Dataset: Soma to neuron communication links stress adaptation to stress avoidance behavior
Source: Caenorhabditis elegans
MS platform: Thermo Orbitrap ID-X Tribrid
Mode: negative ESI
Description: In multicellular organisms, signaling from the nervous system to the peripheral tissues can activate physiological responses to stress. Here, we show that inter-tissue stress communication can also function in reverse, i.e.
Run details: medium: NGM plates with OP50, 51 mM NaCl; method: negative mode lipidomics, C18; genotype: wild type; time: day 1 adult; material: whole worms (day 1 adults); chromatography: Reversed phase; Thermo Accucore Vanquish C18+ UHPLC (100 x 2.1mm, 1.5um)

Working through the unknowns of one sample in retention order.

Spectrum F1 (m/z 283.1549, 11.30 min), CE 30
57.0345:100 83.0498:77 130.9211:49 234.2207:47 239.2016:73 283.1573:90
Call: Main product ions: 83.0498 C5H7O-, 57.0345 C3H5O-. Best ion formula, uncertain: C15H23O5-. The spectrum may be mixed.

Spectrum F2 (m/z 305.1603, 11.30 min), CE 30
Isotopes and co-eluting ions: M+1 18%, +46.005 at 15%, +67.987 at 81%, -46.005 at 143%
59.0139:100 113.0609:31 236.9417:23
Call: Fragment formulas: 113.0609 C6H9O2-, 59.0139 C2H3O2-. Best ion formula, uncertain: C14H25O7-.

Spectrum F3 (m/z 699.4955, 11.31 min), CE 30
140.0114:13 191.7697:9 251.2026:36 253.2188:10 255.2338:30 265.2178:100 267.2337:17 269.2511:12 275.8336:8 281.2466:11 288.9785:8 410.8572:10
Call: [M-H]- of C39H73O8P; a weak lead is CCCCCCCC=CCCCCCCCC(=O)OCC(COP(=O)(O)OC)OC(=O)CCCCCCCC=CCCCCCCCC or something close to it. Class: Glycerophospholipids.
Possible structures for C39H73O8P [M-H]- (probability): CCCCC=CCC=CCCCCCCCC(=O)OC(COC(=O)CCCCCCCCCCCCCCCCC)COP(=O)(O)OC 0.17; CCCCC=CCC=CCCCCCCCC(=O)OC(COC(=O)CCCCCCCCCCCCCCCC)COP(=O)(O)OCC 0.12; CCCCCCCC=CCCCCCCCC(=O)OC(COC(=O)CCCCCCCC=CCCCCCCCC)COP(=O)(O)OC 0.11; CCCCCCCC=CCCCCCCCC(=O)OCC(COP(=O)(O)OC)OC(=O)CCCCCCCC=CCCCCCCCC 0.07; CCCC=CCC=CCCCCCCCC(=O)OC(COC(=O)CCCCCCCCCCCCCCCCCC)COP(=O)(O)OC 0.06; other 0.47

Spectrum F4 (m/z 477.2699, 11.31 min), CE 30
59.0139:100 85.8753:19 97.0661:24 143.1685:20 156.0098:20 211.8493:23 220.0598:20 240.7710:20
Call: Best ion formula, uncertain: C23H41O10-. This ion alone may not settle the call. The spectrum may be mixed.

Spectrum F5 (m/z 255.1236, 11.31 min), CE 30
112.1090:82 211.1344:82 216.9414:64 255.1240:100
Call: Ion formula C13H19O5-; adduct and structure open. This scan alone may not settle the call. The spectrum may be mixed.

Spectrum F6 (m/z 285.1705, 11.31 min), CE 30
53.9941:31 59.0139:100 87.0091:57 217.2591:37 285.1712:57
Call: Fragments: 87.0091 C3H3O3-, 59.0139 C2H3O2-. Best ion formula, uncertain: C15H25O5-. The spectrum may be mixed.

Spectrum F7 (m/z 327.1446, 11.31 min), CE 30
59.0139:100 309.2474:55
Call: Best ion formula, uncertain: C16H23O7-. This scan alone may not settle the call. The spectrum may be mixed.

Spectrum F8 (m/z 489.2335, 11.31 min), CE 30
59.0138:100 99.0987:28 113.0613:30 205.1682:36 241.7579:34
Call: Best ion formula, uncertain: C23H37O11-. This scan alone may not settle the call. The spectrum may be mixed.

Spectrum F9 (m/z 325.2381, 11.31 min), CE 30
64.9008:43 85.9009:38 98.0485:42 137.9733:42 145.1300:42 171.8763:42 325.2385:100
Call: Best ion formula, uncertain: C19H33O4-. This scan alone may not settle the call. Much of the strong signal is not assigned to this ion. The spectrum may be mixed.

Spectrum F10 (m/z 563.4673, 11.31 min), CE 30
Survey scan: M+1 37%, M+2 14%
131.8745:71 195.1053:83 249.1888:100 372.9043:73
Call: Best ion formula, uncertain: C35H63O5-. This scan alone may not settle the call. Much of the strong signal is not assigned to this ion.

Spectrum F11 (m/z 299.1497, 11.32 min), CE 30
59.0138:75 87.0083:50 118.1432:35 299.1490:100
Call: Best ion formula, uncertain: C15H23O6-. The spectrum may be mixed.

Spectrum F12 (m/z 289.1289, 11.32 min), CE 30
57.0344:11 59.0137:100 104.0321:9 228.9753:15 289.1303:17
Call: Fragments: 59.0137 C2H3O2-, 57.0344 C3H5O-. Best ion formula, uncertain: C13H21O7-. The spectrum may be mixed.

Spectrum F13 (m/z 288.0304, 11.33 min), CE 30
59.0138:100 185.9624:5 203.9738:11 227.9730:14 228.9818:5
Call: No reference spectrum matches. Formula candidates: C11H12Cl2N3O2- 0.21. The spectrum may be mixed.

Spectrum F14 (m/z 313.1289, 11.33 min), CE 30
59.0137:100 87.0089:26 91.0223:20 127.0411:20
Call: Best ion formula, uncertain: C15H21O7-. This scan alone may not settle the call. The spectrum may be mixed.

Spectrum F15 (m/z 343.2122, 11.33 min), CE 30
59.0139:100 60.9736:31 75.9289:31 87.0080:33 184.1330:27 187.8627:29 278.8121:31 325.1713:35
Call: Fragments: 87.0080 C3H3O3-, 59.0139 C2H3O2-. Best ion formula, uncertain: C18H31O6-. Much of the strong signal is not assigned to this ion. The spectrum may be mixed.
